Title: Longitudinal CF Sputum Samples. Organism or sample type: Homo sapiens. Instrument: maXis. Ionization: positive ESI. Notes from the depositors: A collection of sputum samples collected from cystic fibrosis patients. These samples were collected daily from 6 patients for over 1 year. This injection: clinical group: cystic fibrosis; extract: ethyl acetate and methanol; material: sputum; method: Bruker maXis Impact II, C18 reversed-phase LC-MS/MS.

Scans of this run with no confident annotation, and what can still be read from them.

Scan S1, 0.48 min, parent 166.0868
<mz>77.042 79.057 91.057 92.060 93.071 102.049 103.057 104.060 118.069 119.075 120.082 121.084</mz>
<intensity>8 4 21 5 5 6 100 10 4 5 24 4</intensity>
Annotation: Best ion formula, uncertain: C9H12NO2+. A better scan would help confirm this. Some main peaks are unassigned, so the spectrum may be mixed.

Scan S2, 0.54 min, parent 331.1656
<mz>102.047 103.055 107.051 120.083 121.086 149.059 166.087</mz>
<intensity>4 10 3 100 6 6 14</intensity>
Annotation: Best ion formula, uncertain: C18H23N2O4+. Another ion of the same compound would help confirm this. Some main peaks are unassigned, so the spectrum may be mixed.

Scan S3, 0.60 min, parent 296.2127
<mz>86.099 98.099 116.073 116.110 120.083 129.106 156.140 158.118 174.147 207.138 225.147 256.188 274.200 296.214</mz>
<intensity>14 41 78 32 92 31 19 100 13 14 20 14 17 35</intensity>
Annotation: Unknown.

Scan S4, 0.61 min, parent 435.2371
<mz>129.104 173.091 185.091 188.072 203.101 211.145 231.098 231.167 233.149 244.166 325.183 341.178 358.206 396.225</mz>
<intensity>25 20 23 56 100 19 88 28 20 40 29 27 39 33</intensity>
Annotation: No annotation.

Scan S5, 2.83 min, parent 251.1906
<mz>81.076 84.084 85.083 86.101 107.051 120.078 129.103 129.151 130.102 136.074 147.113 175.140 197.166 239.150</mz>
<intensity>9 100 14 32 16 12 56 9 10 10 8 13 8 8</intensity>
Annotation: Unknown.

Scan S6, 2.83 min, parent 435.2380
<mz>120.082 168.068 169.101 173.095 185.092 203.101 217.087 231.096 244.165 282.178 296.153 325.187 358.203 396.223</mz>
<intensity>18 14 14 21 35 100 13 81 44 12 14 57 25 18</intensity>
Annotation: Low-mass fragments fit 120.082 C8H10N+. Often a marker: 120.082 (phenylalanine immonium); isomers are possible.

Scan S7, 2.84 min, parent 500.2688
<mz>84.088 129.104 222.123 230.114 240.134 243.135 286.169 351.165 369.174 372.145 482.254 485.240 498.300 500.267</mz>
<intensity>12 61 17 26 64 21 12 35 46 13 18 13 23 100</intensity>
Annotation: Low-mass fragments fit 129.104 C6H13N2O+.

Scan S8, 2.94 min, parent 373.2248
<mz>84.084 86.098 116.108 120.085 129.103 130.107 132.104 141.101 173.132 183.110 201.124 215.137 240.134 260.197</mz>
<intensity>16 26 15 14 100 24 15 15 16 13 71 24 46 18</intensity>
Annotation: No annotation.

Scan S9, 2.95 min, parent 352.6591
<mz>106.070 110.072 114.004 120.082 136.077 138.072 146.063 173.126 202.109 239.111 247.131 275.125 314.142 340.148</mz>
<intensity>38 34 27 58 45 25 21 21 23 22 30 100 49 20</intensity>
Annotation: Low-mass fragments fit 120.082 C8H10N+. Often a marker: 120.082 (phenylalanine immonium); isomers are possible.

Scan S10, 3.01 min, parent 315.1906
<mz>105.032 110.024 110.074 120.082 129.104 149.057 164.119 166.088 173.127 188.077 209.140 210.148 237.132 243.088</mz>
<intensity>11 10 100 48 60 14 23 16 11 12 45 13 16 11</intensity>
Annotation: Best ion formula, uncertain: C15H27N2O5+. A better scan would help confirm this. (p = 0.61).
Peaks: m/z 209.140 C9H21O5+; m/z 166.088 C9H12NO2+; m/z 164.119 C11H16O+•; m/z 149.057 C4H9N2O4+; m/z 129.104 C6H13N2O+; m/z 120.082 C8H10N+; m/z 110.024 C5H4NO2+

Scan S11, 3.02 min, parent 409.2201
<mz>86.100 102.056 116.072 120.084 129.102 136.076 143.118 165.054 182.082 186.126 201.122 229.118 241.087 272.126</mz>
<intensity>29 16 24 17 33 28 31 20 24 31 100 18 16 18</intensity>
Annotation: Low-mass fragments fit 102.056 C4H8NO2+.

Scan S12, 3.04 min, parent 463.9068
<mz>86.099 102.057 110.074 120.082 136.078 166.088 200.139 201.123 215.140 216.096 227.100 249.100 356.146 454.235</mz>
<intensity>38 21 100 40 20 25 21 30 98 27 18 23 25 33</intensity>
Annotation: Low-mass fragments fit 120.082 C8H10N+. Often a marker: 120.082 (phenylalanine immonium); isomers are possible.

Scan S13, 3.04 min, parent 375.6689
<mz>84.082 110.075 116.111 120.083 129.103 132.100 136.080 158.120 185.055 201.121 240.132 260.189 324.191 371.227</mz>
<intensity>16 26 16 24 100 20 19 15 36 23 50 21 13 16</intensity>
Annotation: Low-mass fragments fit 129.103 C6H13N2O+, 84.082 C5H10N+. Often a marker: 84.082 (lysine or pipecolate immonium); isomers are possible.

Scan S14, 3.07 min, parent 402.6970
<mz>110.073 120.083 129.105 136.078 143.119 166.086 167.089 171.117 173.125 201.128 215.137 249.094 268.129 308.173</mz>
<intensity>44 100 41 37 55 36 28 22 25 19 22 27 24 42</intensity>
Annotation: No annotation.

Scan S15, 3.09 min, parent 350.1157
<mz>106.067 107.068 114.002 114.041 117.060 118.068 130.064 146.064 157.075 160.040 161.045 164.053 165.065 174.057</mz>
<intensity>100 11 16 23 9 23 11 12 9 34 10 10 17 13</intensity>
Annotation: [M+H]+ of C16H19N3O4S: Ampicillin, CC1(C)SC2C(NC(=O)C(N)c3ccccc3)C(=O)N2C1C(=O)O, or an isomer much like it.

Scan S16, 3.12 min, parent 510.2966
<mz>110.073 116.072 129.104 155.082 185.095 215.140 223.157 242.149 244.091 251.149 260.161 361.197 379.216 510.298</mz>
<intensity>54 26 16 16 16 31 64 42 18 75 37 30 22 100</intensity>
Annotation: Low-mass fragments fit 129.104 C6H13N2O+, 116.072 C5H10NO2+.

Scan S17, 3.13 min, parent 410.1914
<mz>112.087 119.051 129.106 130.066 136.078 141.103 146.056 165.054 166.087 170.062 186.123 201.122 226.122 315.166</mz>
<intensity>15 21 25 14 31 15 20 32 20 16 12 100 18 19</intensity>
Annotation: Best ion formula, uncertain: C19H28N3O7+. (p = 0.58).
Peaks: m/z 226.122 C12H18O4+•; m/z 186.123 C8H16N3O2+; m/z 166.087 C9H12NO2+; m/z 146.056 C4H8N3O3+; m/z 141.103 C7H13N2O+; m/z 136.078 C8H10NO+; m/z 130.066 C9H8N+; m/z 112.087 C5H10N3+
Candidates for C19H27N3O7 [M+H]+, with the chance of each: Asp-Ile-Tyr, CCC(C)C(NC(=O)C(N)CC(=O)O)C(=O)NC(Cc1ccc(O)cc1)C(=O)O (0.14); Asp-Leu-Tyr, CC(C)CC(NC(=O)C(N)CC(=O)O)C(=O)NC(Cc1ccc(O)cc1)C(=O)O (0.09); Ile-Asp-Tyr, CCC(C)C(N)C(=O)NC(CC(=O)O)C(=O)NC(Cc1ccc(O)cc1)C(=O)O (0.09); Leu-Asp-Tyr, CC(C)CC(N)C(=O)NC(CC(=O)O)C(=O)NC(Cc1ccc(O)cc1)C(=O)O (0.08); Val-Glu-Tyr, CC(C)C(N)C(=O)NC(CCC(=O)O)C(=O)NC(Cc1ccc(O)cc1)C(=O)O (0.03); other (0.57)

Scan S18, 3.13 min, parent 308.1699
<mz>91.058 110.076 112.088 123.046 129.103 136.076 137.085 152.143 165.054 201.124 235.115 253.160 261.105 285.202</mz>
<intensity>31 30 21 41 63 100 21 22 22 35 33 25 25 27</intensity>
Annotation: Best ion formula, uncertain: C13H26NO7+. This spectrum alone may not be enough to confirm it. Some main peaks are unassigned, so the spectrum may be mixed.

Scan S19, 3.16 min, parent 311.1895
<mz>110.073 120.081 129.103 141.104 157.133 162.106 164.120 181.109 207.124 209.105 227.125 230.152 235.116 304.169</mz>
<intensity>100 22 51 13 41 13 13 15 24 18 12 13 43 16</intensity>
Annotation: Low-mass fragments fit 141.104 C7H13N2O+, 120.081 C8H10N+. Often a marker: 120.081 (phenylalanine immonium); isomers are possible.

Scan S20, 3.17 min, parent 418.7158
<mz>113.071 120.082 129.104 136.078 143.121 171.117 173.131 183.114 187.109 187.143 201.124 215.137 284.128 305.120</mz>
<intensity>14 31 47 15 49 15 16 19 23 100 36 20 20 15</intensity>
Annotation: Low-mass fragments fit 120.082 C8H10N+, 113.071 C5H9N2O+. Often a marker: 120.082 (phenylalanine immonium); isomers are possible.

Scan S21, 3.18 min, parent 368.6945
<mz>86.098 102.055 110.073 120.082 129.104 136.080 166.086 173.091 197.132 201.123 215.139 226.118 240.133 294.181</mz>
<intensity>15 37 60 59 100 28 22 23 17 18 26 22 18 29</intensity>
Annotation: Low-mass fragments fit 129.104 C6H13N2O+, 120.082 C8H10N+, 102.055 C4H8NO2+. Often a marker: 120.082 (phenylalanine immonium); isomers are possible.

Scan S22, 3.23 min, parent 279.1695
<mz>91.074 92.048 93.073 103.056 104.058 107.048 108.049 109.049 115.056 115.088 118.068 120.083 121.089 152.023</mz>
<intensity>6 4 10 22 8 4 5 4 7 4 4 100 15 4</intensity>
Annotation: The ion is C15H23N2O3+. A better scan would help confirm this. Some main peaks are unassigned, so the spectrum may be mixed.

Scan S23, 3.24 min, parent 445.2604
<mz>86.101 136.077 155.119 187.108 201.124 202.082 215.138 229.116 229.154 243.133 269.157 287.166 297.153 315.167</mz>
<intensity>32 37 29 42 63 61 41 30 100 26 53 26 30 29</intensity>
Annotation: Best ion formula, uncertain: C20H37N4O7+. A better scan would help confirm this. (p = 0.52).
Peaks: m/z 315.167 C13H23N4O5+; m/z 287.166 C18H23O3+; m/z 269.157 C18H21O2+; m/z 229.116 C5H17N4O6+; m/z 202.082 C7H12N3O4+; m/z 201.124 C9H17N2O3+; m/z 187.108 C8H15N2O3+; m/z 155.119 C8H15N2O+; m/z 136.077 C8H10NO+

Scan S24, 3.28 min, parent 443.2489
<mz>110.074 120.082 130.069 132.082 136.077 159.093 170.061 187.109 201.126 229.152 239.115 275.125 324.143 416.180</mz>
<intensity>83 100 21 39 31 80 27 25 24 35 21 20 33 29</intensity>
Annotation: Low-mass fragments fit 136.077 C8H10NO+, 132.082 C9H10N+, 120.082 C8H10N+. Often a marker: 136.077 (tyrosine immonium), 120.082 (phenylalanine immonium); isomers are possible.

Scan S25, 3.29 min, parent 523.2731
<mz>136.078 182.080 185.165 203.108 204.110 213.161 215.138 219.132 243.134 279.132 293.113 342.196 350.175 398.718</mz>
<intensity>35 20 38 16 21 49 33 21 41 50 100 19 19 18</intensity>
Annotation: Best ion formula, uncertain: C25H39N4O8+. (p = 0.57).
Peaks: m/z 279.132 C9H19N4O6+; m/z 243.134 C11H19N2O4+; m/z 215.138 C10H19N2O3+; m/z 213.161 C11H21N2O2+; m/z 203.108 C13H15O2+; m/z 185.165 C10H21N2O+

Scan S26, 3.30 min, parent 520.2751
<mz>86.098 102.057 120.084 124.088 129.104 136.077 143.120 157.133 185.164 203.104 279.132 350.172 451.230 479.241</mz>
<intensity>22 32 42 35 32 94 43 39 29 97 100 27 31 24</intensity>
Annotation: Best ion formula, uncertain: C25H38N5O7+. A better scan would help confirm this. (p = 0.70).
Peaks: m/z 479.241 C22H33N5O7+•; m/z 451.230 C22H33N3O7+•; m/z 350.172 C17H24N3O5+; m/z 279.132 C9H19N4O6+; m/z 203.104 C8H15N2O4+; m/z 136.077 C8H10NO+; m/z 129.104 C6H13N2O+; m/z 124.088 C6H10N3+

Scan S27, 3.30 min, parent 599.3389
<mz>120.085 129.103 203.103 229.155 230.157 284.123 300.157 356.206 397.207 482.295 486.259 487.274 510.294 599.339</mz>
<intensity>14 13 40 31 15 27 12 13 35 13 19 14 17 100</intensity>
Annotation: Ion C27H47N6O9+, likely [M+H]+ of C27H46N6O9; structure open. A better scan would help confirm this. (p = 0.73).
Peaks: m/z 599.339 C27H47N6O9+ precursor; m/z 510.294 C24H40N5O7+ loss of C3H7NO2; m/z 487.274 C26H37N3O6+•; m/z 397.207 C13H29N6O8+; m/z 300.157 C13H22N3O5+; m/z 229.155 C11H21N2O3+; m/z 203.103 C8H15N2O4+; m/z 129.103 C6H13N2O+

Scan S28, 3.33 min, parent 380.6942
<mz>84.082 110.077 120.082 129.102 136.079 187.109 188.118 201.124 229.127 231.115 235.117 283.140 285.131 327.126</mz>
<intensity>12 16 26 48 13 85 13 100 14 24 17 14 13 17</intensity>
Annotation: Low-mass fragments fit 120.082 C8H10N+, 84.082 C5H10N+. Often a marker: 120.082 (phenylalanine immonium); isomers are possible.

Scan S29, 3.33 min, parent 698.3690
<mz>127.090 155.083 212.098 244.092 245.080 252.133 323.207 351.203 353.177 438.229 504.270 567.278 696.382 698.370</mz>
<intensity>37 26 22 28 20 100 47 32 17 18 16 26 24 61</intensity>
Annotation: Best ion formula, uncertain: C31H52N7O11+. A better scan would help confirm this. (p = 0.73).
Peaks: m/z 698.370 C31H52N7O11+ precursor; m/z 438.229 C23H34O8+•; m/z 252.133 C7H18N5O5+; m/z 245.080 C10H9N6O2+; m/z 155.083 C7H11N2O2+
